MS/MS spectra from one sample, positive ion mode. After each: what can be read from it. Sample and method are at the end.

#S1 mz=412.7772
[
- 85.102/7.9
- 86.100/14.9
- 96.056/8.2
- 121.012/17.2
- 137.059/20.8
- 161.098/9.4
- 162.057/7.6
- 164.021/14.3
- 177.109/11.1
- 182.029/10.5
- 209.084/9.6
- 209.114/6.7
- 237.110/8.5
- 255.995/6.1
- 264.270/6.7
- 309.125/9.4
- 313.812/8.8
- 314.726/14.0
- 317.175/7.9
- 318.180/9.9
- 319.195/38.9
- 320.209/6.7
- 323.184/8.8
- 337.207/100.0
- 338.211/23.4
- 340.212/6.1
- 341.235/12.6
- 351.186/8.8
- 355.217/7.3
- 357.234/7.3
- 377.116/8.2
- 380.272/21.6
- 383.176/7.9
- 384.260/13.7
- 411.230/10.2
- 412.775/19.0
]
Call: No formula scored well. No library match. Retention 641 s.

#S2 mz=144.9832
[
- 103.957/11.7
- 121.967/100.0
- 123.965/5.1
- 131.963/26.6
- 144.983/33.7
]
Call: Best ion formula, uncertain: C5H2N2NaS+. This spectrum alone may not be enough to confirm it. Much of the strong signal is not assigned to this ion. Retention 647 s.

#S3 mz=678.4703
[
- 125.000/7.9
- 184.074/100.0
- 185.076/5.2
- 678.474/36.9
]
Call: Ion C35H69NO9P+, likely [M+H]+ of C35H68NO9P; structure open. Estimated probability 0.79. Retention 630 s.
Peaks:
  125.000: C2H6O4P+
  184.074: C5H15NO4P+
  678.474: C35H69NO9P+ (precursor)

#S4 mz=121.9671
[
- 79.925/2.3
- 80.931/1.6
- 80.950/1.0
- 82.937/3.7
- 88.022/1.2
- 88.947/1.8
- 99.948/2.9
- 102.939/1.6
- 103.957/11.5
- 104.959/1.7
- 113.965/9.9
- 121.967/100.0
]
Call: Likely inorganic or metal-containing ion. Estimated probability 0.80. Retention 628 s.

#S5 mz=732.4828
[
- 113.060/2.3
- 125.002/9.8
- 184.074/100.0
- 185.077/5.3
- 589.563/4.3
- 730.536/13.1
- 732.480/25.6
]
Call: Ion C38H71NO10P+, likely [M+H]+ of C38H70NO10P; structure open. This scan alone may not settle the call. Estimated probability 0.73. Retention 627 s.
Peaks:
  184.074: C5H15NO4P+
  732.480: C38H71NO10P+ (precursor)

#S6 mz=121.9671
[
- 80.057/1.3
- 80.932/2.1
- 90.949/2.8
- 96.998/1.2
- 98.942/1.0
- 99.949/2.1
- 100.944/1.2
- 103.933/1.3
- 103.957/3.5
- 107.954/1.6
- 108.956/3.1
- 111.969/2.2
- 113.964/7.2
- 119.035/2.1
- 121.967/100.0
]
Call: Likely inorganic or metal-containing ion. Estimated probability 0.65. Retention 627 s.

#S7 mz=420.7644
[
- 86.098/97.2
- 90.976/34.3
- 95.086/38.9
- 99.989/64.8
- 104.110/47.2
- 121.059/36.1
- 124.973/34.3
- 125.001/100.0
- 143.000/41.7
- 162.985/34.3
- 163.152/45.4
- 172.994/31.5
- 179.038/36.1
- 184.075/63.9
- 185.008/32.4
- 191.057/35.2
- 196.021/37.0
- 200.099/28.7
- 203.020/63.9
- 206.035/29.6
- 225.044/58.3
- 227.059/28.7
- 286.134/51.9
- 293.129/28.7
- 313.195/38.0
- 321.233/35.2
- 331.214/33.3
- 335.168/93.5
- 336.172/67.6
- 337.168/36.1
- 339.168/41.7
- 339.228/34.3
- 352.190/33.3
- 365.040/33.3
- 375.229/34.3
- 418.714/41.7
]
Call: No formula scored well. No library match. Retention 635 s.

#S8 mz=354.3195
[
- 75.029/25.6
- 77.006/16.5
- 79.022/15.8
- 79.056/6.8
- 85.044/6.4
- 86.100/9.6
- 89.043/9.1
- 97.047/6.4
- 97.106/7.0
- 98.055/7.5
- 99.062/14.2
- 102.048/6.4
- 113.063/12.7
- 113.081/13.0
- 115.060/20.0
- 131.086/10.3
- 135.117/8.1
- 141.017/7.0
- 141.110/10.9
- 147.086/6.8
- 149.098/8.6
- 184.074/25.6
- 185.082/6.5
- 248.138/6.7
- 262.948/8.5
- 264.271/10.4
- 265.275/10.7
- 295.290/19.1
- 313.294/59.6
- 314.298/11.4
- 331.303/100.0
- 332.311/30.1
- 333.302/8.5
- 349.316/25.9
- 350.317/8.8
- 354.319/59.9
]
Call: No formula scored well. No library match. Retention 627 s.

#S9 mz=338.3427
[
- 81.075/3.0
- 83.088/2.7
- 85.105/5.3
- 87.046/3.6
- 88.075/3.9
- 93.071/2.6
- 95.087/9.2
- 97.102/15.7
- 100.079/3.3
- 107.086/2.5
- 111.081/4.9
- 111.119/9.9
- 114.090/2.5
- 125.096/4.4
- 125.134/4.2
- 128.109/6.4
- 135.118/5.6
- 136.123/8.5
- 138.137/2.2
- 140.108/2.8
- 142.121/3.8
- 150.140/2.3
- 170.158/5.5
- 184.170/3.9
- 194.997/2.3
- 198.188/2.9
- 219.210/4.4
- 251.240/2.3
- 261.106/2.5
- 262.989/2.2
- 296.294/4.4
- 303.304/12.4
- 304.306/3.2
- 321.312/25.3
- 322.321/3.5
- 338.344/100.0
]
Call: Ion formula C22H44NO+; adduct and structure open. Retention 651 s.

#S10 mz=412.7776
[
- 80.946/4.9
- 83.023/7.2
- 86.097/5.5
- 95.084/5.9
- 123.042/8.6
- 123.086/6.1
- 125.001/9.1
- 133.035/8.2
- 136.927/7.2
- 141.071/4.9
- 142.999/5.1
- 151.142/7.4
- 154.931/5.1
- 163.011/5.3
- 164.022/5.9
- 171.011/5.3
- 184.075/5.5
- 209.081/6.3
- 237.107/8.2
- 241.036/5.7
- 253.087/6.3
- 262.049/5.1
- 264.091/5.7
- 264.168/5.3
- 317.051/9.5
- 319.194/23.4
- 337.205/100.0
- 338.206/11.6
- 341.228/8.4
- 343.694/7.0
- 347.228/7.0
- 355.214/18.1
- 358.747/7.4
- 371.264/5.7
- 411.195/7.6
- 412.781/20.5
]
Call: No formula scored well. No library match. Retention 642 s.

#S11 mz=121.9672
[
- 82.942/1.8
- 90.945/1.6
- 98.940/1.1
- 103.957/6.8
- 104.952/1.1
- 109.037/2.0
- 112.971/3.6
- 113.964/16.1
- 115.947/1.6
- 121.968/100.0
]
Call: Likely inorganic or metal-containing ion. This scan alone may not settle the call. Estimated probability 0.78. Retention 626 s.

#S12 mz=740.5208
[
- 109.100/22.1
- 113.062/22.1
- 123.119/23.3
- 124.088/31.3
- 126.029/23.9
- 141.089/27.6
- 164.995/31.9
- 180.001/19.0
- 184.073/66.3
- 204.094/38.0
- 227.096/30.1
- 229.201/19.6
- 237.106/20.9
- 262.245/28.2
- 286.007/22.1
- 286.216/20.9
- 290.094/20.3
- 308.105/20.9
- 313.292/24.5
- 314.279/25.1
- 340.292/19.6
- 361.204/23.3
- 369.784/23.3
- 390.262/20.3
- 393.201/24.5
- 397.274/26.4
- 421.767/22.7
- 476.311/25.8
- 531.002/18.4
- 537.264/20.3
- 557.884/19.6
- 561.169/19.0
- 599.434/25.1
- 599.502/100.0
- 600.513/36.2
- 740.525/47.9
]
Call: Best ion formula, uncertain: C41H75NO8P+. Estimated probability 0.58. Retention 634 s.
Peaks:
  164.995: C4H6O5P+
  184.073: C5H15NO4P+
  227.096: C14H13NO2+•
  290.094: C15H17NO3P+
  308.105: C15H19NO4P+
  313.292: C23H37+
  361.204: C21H29O5+
  599.434: C33H62NO6P+•
  600.513: C35H71NO4P+
  740.525: C41H75NO8P+ (precursor)

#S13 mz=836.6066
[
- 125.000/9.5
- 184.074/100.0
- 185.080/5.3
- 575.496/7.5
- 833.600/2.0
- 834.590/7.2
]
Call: Best ion formula, uncertain: C48H85NO8P+. The selected precursor is its M+2 isotope peak. Estimated probability 0.53. Retention 628 s.

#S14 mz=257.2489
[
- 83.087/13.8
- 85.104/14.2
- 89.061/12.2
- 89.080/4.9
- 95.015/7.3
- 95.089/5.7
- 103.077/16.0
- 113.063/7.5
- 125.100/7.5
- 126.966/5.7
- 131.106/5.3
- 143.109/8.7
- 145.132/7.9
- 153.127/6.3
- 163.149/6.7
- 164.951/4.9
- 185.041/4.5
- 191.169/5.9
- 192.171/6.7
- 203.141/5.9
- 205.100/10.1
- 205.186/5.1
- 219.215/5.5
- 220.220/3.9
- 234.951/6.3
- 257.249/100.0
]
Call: Best ion formula, uncertain: C16H33O2+. Retention 650 s.

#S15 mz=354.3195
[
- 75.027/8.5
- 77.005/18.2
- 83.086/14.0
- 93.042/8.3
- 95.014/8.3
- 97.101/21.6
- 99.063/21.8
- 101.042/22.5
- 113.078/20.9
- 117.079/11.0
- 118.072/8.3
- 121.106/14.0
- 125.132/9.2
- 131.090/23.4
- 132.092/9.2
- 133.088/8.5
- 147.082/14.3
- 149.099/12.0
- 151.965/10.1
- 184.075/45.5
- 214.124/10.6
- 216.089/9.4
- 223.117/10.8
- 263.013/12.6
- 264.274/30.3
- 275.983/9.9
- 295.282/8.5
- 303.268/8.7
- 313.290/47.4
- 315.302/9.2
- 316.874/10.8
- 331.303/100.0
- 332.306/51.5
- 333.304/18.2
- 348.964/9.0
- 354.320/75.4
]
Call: No formula scored well. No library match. Retention 626 s.

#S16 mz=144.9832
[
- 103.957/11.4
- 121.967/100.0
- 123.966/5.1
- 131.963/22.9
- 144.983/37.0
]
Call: Best ion formula, uncertain: C5H2N2NaS+. This spectrum alone may not be enough to confirm it. Much of the strong signal is not assigned to this ion. Retention 644 s.

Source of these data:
Organism: Mus musculus
Mass spectrometer: maXis 4G
Preparation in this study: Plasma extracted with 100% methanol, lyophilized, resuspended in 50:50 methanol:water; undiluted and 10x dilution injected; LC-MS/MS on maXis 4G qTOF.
Dose: 10x dilution
Extract: methanol
Setting: specific-pathogen-free
Material: portal vein blood plasma
Project: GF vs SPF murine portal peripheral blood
